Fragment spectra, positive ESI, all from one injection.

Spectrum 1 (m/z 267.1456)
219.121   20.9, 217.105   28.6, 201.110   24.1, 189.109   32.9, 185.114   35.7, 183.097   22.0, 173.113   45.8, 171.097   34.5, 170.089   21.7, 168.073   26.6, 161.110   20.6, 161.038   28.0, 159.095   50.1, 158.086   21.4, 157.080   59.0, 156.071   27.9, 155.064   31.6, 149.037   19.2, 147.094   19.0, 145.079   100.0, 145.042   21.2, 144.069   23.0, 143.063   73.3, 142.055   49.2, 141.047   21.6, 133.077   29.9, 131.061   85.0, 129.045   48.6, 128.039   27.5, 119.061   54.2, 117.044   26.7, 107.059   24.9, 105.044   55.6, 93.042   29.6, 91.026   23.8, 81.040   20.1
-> Fragments with one fitting formula: 129.045 C8H5N2+, 117.044 C7H5N2+, 105.044 C6H5N2+. No confident formula. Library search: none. RT 193 s.

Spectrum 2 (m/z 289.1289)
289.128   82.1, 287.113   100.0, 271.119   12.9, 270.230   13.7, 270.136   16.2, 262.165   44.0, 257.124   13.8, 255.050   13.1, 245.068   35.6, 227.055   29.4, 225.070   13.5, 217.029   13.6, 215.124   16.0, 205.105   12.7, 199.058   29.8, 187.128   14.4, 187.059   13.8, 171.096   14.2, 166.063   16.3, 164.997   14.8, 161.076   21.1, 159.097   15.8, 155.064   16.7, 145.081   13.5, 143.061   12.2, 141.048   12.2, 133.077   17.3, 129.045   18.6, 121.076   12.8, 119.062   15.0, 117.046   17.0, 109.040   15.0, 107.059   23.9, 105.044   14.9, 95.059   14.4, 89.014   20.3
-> Fragments with one fitting formula: 143.061 C9H7N2+, 121.076 C7H9N2+, 109.040 C5H5N2O+. No confident formula. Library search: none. RT 194 s.

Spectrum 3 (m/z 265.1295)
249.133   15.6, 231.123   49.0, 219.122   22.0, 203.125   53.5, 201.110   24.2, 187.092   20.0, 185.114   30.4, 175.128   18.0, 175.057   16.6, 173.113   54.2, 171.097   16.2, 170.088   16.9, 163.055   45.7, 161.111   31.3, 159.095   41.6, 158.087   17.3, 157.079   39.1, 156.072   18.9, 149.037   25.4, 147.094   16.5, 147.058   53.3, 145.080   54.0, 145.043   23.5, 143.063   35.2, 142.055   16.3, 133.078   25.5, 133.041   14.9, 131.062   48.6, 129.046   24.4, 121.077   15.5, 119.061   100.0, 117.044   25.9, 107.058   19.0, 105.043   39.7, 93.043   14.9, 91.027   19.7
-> Best ion formula, uncertain: C12H17N4O3+. This scan alone may not settle the call. Some main peaks are unassigned, so the spectrum may be mixed. RT 211 s.

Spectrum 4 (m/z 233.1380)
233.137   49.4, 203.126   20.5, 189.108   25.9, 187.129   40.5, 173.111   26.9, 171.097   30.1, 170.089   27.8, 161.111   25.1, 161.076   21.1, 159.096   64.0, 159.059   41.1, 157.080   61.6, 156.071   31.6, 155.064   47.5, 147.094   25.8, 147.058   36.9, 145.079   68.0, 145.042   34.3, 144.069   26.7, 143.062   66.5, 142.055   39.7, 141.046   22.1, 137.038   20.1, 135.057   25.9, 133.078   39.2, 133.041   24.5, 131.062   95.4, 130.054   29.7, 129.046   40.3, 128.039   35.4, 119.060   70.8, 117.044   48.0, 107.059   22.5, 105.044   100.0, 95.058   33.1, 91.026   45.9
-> Losses from the precursor: CH2O to 203.126. Fragments with one fitting formula: 119.060 C7H7N2+, 117.044 C7H5N2+. No confident formula. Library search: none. RT 208 s.

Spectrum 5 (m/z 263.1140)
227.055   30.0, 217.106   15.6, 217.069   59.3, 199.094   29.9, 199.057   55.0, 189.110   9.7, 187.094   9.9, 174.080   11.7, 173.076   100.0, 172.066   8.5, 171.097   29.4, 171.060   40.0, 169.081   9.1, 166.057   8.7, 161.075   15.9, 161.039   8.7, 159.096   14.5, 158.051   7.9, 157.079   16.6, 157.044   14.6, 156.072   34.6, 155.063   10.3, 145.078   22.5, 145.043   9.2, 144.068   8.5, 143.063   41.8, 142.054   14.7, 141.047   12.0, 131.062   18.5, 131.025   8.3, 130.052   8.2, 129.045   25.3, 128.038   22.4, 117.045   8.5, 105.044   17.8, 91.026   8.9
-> Fragments with one fitting formula: 129.045 C8H5N2+, 117.045 C7H5N2+. No confident formula. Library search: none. RT 201 s.

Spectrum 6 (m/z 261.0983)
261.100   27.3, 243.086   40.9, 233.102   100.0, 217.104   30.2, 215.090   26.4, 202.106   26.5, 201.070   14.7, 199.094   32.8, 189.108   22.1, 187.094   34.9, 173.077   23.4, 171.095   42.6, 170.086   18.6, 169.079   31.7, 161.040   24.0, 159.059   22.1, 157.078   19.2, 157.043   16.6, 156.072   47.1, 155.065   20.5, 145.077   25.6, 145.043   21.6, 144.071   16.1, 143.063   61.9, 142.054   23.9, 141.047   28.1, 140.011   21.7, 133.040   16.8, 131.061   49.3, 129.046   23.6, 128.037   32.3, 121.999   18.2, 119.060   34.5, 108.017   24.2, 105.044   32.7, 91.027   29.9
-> Losses from the precursor: H2O to 243.086, CO to 233.102. Fragments with one fitting formula: 119.060 C7H7N2+. No confident formula. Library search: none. RT 194 s.

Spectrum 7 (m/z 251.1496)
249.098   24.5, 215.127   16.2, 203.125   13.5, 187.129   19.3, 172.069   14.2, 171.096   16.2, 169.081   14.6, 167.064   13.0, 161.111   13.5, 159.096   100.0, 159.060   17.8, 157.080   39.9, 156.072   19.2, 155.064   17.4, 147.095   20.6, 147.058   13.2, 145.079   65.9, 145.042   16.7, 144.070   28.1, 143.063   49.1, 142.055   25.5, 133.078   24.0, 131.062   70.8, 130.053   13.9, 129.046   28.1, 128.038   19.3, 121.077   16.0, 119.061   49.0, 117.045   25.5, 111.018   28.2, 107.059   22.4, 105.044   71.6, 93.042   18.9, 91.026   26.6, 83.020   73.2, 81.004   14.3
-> Fragments with one fitting formula: 119.061 C7H7N2+, 117.045 C7H5N2+, 111.018 C4H3N2O2+. No confident formula. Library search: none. RT 212 s.

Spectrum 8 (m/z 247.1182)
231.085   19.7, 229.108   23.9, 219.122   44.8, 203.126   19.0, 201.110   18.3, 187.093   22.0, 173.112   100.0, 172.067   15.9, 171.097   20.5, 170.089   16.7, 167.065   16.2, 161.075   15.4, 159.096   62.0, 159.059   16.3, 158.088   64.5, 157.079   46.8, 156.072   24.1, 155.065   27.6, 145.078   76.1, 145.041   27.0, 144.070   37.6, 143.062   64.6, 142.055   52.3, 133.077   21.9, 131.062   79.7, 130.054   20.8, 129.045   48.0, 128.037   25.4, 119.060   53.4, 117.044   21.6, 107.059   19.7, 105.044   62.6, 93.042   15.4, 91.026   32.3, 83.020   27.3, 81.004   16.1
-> Losses from the precursor: H2O to 229.108, CO to 219.122. Fragments with one fitting formula: 119.060 C7H7N2+, 117.044 C7H5N2+. No confident formula. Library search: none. RT 212 s.

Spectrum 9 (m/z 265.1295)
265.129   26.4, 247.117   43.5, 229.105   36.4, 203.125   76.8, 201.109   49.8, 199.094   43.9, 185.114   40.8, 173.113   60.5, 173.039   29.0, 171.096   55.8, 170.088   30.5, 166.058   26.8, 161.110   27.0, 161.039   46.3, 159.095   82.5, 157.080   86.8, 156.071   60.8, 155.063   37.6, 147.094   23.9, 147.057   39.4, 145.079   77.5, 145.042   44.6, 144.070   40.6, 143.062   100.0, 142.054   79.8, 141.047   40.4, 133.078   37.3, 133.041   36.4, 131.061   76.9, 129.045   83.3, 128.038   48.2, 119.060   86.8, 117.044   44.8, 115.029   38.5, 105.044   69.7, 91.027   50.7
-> Ion C12H17N4O3+, likely [M+H]+ of C12H16N4O3; structure open. Some main peaks are unassigned, so the spectrum may be mixed. RT 197 s.

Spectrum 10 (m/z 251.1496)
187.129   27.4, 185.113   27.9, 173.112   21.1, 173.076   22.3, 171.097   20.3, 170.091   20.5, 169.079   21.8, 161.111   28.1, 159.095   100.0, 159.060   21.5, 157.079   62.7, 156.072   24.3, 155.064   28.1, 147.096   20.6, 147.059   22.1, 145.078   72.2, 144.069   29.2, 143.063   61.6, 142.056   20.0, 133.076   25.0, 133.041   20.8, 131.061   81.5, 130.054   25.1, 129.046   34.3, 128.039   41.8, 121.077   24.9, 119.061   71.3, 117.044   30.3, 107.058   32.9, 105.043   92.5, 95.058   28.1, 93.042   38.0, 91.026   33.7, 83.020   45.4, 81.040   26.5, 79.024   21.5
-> Fragments with one fitting formula: 133.076 C8H9N2+, 117.044 C7H5N2+. No confident formula. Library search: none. RT 204 s.

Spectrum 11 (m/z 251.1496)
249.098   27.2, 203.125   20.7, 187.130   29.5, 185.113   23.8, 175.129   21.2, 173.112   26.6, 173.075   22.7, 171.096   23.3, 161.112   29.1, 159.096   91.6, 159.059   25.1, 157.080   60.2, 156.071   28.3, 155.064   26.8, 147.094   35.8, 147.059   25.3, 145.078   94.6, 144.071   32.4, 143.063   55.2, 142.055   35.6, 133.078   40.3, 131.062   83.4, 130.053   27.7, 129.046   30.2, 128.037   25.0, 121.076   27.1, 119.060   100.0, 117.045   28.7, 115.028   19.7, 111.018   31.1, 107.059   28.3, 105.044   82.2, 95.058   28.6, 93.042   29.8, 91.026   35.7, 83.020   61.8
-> Fragments with one fitting formula: 121.076 C7H9N2+, 119.060 C7H7N2+, 117.045 C7H5N2+, 111.018 C4H3N2O2+. No confident formula. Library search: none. RT 209 s.

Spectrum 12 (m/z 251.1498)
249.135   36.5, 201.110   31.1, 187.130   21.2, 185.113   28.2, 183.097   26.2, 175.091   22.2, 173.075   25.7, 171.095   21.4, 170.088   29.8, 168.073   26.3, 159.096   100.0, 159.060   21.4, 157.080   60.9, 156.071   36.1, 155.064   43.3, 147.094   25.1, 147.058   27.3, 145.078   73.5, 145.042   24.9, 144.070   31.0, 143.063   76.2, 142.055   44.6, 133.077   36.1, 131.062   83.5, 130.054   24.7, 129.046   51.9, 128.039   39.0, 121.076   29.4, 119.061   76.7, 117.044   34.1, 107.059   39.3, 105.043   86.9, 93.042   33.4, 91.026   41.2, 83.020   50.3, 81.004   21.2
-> Fragments with one fitting formula: 121.076 C7H9N2+, 119.061 C7H7N2+, 117.044 C7H5N2+. No confident formula. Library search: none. RT 203 s.

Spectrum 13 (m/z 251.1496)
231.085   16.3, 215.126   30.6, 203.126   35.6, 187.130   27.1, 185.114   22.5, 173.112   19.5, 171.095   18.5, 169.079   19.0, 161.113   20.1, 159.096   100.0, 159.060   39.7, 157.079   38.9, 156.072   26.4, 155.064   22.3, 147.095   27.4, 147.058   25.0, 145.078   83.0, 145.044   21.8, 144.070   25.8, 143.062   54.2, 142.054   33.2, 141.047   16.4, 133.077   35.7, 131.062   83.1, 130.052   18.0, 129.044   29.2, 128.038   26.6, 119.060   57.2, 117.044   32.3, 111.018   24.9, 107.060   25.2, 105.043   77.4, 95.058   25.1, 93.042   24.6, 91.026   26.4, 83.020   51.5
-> Fragments with one fitting formula: 119.060 C7H7N2+, 117.044 C7H5N2+, 111.018 C4H3N2O2+, 107.060 C6H7N2+. No confident formula. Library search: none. RT 211 s.

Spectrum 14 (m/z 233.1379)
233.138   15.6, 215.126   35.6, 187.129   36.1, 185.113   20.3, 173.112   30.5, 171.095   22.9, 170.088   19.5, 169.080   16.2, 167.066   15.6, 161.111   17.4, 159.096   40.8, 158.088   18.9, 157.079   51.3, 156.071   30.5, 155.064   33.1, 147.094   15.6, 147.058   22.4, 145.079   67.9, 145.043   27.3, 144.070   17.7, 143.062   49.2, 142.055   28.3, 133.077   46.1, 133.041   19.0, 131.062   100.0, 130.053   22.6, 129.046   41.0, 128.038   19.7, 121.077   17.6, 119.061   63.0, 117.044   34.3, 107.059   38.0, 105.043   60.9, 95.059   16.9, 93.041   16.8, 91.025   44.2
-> Losses from the precursor: H2O to 215.126. Fragments with one fitting formula: 119.061 C7H7N2+, 117.044 C7H5N2+. No confident formula. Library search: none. RT 211 s.

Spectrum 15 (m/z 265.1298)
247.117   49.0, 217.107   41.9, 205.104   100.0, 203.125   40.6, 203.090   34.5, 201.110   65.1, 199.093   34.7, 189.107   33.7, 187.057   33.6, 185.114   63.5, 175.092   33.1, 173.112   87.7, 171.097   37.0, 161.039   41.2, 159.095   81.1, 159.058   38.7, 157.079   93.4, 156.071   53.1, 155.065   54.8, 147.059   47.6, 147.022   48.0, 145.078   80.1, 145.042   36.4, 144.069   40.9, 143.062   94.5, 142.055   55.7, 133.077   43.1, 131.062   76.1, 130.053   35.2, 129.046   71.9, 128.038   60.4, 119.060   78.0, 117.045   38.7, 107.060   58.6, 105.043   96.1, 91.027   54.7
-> Ion C12H17N4O3+, likely [M+H]+ of C12H16N4O3; structure open. Some main peaks are unassigned, so the spectrum may be mixed. RT 199 s.

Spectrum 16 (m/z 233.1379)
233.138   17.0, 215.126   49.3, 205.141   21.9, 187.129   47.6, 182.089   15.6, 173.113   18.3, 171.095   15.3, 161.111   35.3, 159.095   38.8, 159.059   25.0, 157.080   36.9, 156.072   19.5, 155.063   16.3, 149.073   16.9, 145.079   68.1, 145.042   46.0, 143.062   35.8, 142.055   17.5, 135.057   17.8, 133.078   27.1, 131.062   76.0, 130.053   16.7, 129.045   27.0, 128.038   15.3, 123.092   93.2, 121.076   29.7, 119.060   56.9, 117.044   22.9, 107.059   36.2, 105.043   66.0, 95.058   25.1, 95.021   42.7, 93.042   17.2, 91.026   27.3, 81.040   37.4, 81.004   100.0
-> Losses from the precursor: H2O to 215.126. Fragments with one fitting formula: 123.092 C7H11N2+, 121.076 C7H9N2+, 119.060 C7H7N2+, 117.044 C7H5N2+. No confident formula. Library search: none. RT 213 s.

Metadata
Organism or sample type: Heterobasidion occidentale
Acquired on: impact HD
Study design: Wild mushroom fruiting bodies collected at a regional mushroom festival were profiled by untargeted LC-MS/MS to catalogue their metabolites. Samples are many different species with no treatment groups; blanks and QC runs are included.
Extract: methanol
Setting: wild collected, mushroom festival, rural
Material: mushroom fruiting body tissue
Study: Mount Pisgah Mushrooms 2019 Samples
MassIVE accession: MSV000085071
